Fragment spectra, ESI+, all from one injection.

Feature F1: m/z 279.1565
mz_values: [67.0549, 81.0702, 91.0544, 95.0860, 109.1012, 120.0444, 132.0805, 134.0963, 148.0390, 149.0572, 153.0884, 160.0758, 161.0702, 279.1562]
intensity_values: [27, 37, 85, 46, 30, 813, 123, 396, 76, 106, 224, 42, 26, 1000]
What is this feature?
Low-mass fragments fit 134.0963 C9H12N+, 95.0860 C7H11+. Elutes at 4.6 min.

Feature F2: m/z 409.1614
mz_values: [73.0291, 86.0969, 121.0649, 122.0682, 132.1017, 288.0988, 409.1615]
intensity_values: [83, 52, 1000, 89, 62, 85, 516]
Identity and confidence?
[M+Na]+ of C22H26O6; best candidate, uncertain: Cc1ccc(C2OC3COC(c4ccc(C)cc4)OC3C(C(O)CO)O2)cc1. Another ion of the same compound would help confirm this. Elutes at 4.8 min.
Fragment ions: 73.0291 C3H5O2+ | 121.0649 C8H9O+ | 409.1615 C22H26NaO6+ (precursor)

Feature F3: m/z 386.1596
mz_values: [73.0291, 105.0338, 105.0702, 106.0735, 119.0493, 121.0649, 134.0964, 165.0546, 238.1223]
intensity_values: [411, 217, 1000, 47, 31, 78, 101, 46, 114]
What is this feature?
Ion formula probably C21H24NO6+. Elutes at 4.8 min.
Fragment ions: 73.0291 C3H5O2+ | 105.0338 C7H5O+ | 105.0702 C8H9+ | 121.0649 C8H9O+ | 134.0964 C9H12N+ | 165.0546 C9H9O3+ | 238.1223 C16H16NO+

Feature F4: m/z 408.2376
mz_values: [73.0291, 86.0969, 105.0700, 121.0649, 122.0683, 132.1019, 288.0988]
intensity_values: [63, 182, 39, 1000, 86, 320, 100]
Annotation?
Ion formula probably C22H34NO6+. Elutes at 4.8 min.
Fragment ions: 73.0291 C3H5O2+ | 86.0969 C5H12N+ | 121.0649 C8H9O+ | 132.1019 C6H14NO2+

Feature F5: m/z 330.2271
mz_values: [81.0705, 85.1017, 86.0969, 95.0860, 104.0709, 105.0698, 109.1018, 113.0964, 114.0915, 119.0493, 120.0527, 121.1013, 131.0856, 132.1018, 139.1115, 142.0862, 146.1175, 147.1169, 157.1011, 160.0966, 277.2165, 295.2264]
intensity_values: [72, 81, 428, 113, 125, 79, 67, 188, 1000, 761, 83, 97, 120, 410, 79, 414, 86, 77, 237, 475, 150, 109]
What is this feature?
C17H32NO5+; most likely C17H31NO5 as [M+H]+. No structure assigned. Class: Carboxylic acids and derivatives. This scan alone may not settle the call. Elutes at 4.8 min.
Fragment ions: 81.0705 C6H9+ | 85.1017 C6H13+ | 86.0969 C5H12N+ | 95.0860 C7H11+ | 104.0709 C4H10NO2+ | 105.0698 C8H9+ | 109.1018 C8H13+ | 113.0964 C7H13O+ | 114.0915 C6H12NO+ | 119.0493 C8H7O+ | 131.0856 C10H11+ | 132.1018 C6H14NO2+ | 139.1115 C9H15O+ | 142.0862 C7H12NO2+ | 146.1175 C7H16NO2+ | 147.1169 C11H15+ | 157.1011 C12H13+ | 160.0966 C7H14NO3+

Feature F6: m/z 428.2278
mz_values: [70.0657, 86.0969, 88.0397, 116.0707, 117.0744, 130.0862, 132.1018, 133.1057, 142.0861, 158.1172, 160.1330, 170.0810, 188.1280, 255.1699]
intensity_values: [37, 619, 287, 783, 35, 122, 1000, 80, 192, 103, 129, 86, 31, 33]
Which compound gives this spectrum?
Ranked ion formulas (unconfirmed): C21H34NO8+ (79% of fragment height). If C21H34NO8+: assigned ions: 170.0810 C8H12NO3+, 160.1330 C8H18NO2+, 158.1172 C8H16NO2+. Elutes at 4.6 min.

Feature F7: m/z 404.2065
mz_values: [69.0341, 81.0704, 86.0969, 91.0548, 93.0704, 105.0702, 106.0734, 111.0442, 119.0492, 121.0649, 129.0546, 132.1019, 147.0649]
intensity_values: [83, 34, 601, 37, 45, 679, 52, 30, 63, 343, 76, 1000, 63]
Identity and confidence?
C22H30NO6+; most likely C22H29NO6 as [M+H]+. No structure assigned. Elutes at 4.9 min.
Fragment ions: 69.0341 C4H5O+ | 86.0969 C5H12N+ | 93.0704 C7H9+ | 105.0702 C8H9+ | 119.0492 C8H7O+ | 121.0649 C8H9O+ | 129.0546 C6H9O3+ | 132.1019 C6H14NO2+ | 147.0649 C6H11O4+

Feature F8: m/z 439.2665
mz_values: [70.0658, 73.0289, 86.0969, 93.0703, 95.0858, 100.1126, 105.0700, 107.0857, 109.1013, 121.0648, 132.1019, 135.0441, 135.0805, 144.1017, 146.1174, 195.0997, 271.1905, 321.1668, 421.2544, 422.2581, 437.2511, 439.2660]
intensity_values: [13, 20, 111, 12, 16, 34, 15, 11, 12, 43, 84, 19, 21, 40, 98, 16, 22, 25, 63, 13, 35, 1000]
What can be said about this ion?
Low-mass fragments fit 146.1174 C7H16NO2+, 144.1017 C7H14NO2+, 135.0805 C9H11O+, 132.1019 C6H14NO2+, 121.0648 C8H9O+, 109.1013 C8H13+, 107.0857 C8H11+, 105.0700 C8H9+, 100.1126 C6H14N+, 95.0858 C7H11+, 93.0703 C7H9+, 86.0969 C5H12N+, 73.0289 C3H5O2+. Elutes at 4.6 min.

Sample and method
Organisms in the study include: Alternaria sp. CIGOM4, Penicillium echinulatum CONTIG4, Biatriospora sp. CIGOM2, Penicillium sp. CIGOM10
MS platform: Q Exactive Plus
Sample: extract: methanol-chloroform 1:1, defatted with hexane; material: fungal solid rice culture extract
Data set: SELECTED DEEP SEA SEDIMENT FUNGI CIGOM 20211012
